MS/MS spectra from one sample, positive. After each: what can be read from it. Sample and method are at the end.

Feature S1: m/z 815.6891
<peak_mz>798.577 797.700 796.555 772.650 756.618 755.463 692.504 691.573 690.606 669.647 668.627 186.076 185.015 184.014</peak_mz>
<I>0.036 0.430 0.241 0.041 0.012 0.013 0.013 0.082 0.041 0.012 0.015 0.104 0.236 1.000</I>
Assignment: Ion formula probably C47H94N2O6P+. The selected precursor is its M+2 isotope peak. Observed at 1368 s.

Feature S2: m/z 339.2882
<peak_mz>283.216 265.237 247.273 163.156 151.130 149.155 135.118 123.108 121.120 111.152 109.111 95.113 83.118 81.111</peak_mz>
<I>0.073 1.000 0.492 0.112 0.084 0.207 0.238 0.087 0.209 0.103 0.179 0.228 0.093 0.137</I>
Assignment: Ion formula C21H39O3+; adduct and structure open. This scan alone may not settle the call. Much of the strong signal is not assigned to this ion. Observed at 1388 s.

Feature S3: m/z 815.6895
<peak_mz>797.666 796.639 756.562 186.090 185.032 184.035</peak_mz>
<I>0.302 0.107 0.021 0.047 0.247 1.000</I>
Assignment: Ion formula probably C47H94N2O6P+. The selected precursor is its M+2 isotope peak. Observed at 1396 s.

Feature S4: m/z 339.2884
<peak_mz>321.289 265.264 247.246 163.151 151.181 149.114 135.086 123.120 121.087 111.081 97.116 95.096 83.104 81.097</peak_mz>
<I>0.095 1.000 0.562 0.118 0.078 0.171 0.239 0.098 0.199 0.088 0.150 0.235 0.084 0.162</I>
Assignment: Ion formula C21H39O3+; adduct and structure open. This scan alone may not settle the call. Much of the strong signal is not assigned to this ion. Observed at 1396 s.

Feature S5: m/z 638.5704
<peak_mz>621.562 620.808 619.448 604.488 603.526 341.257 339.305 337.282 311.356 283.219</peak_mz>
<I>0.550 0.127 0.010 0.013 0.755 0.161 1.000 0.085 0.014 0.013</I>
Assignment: Ion C39H76NO5+, likely [M+NH4]+ of C39H72O5; structure open. Observed at 1398 s.

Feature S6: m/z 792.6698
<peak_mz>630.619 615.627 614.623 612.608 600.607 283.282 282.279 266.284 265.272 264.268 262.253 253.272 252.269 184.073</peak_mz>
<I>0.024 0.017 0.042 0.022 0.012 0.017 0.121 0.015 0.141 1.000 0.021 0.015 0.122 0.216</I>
<assignment>"" "" "C42H80NO+" "" "" "" "C18H36NO+" "" "" "C18H34N+" "" "" "C17H34N+" "C9H12O4+•"</assignment>
Assignment: Likely the lipid HexCer 42:2;O2 (C48H91NO8, [M+H-H2O]+). Observed at 1398 s.

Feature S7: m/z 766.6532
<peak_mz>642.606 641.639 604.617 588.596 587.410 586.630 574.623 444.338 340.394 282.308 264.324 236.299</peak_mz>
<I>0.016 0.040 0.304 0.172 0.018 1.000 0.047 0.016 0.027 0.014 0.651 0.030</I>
<assignment>"" "" "" "" "" "C41H80N+" "" "" "" "" "" ""</assignment>
Assignment: Ion C46H88NO7+, likely [M+H-H2O]+ of C46H89NO8; structure open. This scan alone may not settle the call. Observed at 1401 s.

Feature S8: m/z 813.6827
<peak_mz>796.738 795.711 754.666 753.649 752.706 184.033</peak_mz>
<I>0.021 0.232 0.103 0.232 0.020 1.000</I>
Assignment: Ion formula probably C47H94N2O6P+. This scan alone may not settle the call. Much of the strong signal is not assigned to this ion. Observed at 1404 s.

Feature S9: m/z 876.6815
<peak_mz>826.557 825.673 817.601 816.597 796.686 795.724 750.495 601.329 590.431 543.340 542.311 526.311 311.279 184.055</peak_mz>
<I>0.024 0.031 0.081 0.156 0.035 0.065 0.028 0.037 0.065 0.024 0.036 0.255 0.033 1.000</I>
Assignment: Ion formula probably C52H95NO7P+. This scan alone may not settle the call. Much of the strong signal is not assigned to this ion. Observed at 1416 s.

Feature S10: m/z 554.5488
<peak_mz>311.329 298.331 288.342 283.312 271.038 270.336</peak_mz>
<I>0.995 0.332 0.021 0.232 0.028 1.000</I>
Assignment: Ion formula probably C35H72NO3+. Observed at 1431 s.

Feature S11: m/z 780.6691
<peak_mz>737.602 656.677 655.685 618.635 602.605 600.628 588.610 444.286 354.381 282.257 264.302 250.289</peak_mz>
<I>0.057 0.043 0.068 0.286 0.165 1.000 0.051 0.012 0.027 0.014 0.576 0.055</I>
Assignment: Ion formula C47H90NO7+; adduct and structure open. This scan alone may not settle the call. Observed at 1432 s.

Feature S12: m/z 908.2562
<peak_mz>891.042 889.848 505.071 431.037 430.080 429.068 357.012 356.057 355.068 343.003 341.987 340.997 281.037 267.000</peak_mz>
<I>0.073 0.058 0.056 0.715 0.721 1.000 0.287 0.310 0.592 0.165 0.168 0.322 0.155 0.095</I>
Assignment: Likely siloxane background ion. This scan alone may not settle the call. Observed at 1438 s.

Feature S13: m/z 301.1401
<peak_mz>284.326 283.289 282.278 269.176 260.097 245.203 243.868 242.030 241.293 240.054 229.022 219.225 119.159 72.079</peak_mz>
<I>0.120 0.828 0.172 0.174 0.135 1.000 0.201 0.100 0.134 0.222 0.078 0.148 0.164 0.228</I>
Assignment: Ion formula probably C16H22NaO4+. This scan alone may not settle the call. Observed at 1444 s.

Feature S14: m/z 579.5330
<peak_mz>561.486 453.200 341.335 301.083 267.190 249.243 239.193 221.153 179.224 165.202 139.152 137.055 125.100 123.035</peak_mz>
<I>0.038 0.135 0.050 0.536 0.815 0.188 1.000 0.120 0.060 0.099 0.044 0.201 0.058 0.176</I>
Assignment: Ion formula C37H71O4+; adduct and structure open. This scan alone may not settle the call. Much of the strong signal is not assigned to this ion. Observed at 1445 s.

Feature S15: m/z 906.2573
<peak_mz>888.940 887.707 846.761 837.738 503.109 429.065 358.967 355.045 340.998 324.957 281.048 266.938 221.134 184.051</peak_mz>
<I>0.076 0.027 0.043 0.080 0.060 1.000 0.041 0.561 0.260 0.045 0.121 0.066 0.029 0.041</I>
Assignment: Likely siloxane background ion. This scan alone may not settle the call. Observed at 1447 s.

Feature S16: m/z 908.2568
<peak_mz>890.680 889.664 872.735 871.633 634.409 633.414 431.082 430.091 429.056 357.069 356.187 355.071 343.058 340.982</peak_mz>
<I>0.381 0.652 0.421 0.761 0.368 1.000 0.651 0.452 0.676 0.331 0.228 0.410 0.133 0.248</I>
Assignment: Likely siloxane background ion. This scan alone may not settle the call. Observed at 1448 s.

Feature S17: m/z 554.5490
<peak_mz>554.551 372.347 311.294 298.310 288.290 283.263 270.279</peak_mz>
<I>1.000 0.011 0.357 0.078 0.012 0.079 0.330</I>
<assignment>"C35H72NO3+ precursor" "" "C20H39O2+" "C19H40NO+" "" "C18H35O2+" "C17H36NO+"</assignment>
Assignment: Ion formula probably C35H72NO3+. This scan alone may not settle the call. Observed at 1448 s.

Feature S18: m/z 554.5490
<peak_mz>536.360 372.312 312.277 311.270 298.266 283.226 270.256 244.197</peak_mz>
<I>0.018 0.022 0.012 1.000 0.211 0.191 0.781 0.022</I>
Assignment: Ion formula probably C35H72NO3+. This scan alone may not settle the call. Observed at 1448 s.

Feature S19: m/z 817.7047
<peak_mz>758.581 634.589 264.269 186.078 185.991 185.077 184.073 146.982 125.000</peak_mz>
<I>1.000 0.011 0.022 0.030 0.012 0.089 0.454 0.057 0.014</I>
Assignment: Ion formula probably C47H96N2O6P+. The selected precursor is its M+2 isotope peak. Observed at 1451 s.

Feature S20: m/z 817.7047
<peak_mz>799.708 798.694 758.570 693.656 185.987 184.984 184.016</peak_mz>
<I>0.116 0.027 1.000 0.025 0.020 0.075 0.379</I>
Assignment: Ion formula probably C47H96N2O6P+. The selected precursor is its M+2 isotope peak. Observed at 1452 s.

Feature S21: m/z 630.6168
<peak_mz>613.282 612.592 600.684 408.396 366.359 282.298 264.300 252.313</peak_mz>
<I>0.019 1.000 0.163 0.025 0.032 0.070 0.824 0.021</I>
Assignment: Ion formula C42H80NO2+; adduct and structure open. This scan alone may not settle the call. Much of the strong signal is not assigned to this ion. Observed at 1455 s.

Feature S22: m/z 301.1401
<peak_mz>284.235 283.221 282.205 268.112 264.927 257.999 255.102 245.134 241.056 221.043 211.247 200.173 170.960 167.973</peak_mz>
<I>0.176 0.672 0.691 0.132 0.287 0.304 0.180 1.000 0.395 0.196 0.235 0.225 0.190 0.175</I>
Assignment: Ion formula probably C16H22NaO4+. This scan alone may not settle the call. Observed at 1461 s.

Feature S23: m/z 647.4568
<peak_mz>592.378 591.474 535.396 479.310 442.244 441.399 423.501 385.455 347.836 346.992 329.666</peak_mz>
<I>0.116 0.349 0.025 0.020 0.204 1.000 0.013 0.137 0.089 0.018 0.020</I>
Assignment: Ion formula C42H64O3P+; adduct and structure open. This scan alone may not settle the call. Much of the strong signal is not assigned to this ion. Observed at 1466 s.

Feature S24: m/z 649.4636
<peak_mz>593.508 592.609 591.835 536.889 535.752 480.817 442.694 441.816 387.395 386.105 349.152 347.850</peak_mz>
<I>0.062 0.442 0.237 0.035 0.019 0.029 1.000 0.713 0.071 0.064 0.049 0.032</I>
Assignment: Ion formula probably C42H64O3P+. The selected precursor is its M+2 isotope peak. Observed at 1467 s.

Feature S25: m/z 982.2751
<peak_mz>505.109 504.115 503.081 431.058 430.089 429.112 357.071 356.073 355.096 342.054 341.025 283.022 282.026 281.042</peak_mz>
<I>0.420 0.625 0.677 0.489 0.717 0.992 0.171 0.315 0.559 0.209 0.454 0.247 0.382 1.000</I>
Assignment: Likely siloxane background ion. This scan alone may not settle the call. Observed at 1469 s.

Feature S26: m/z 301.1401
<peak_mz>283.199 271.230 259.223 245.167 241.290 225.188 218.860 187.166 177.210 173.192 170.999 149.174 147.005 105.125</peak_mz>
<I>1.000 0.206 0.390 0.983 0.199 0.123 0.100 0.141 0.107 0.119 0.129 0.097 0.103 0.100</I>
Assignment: Ion formula probably C16H22NaO4+. This scan alone may not settle the call. Observed at 1483 s.

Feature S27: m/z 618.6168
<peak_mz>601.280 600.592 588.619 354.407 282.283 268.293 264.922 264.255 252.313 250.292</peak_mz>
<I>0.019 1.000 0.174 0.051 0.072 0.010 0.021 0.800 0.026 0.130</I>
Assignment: Ion formula C41H80NO2+; adduct and structure open. This scan alone may not settle the call. Much of the strong signal is not assigned to this ion. Observed at 1484 s.

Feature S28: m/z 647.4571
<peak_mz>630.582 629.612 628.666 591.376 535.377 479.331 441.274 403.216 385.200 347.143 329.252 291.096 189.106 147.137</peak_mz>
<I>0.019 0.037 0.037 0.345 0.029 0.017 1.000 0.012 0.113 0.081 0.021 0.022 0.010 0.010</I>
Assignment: Ion formula C42H64O3P+; adduct and structure open. This scan alone may not settle the call. Observed at 1488 s.

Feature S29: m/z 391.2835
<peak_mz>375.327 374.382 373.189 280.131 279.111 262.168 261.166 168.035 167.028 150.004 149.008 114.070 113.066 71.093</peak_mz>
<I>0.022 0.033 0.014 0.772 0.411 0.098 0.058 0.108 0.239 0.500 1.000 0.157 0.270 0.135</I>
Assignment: Ion formula probably C24H39O4+. This scan alone may not settle the call. Much of the strong signal is not assigned to this ion. Observed at 1492 s.

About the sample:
Sample origin: Homo sapiens
This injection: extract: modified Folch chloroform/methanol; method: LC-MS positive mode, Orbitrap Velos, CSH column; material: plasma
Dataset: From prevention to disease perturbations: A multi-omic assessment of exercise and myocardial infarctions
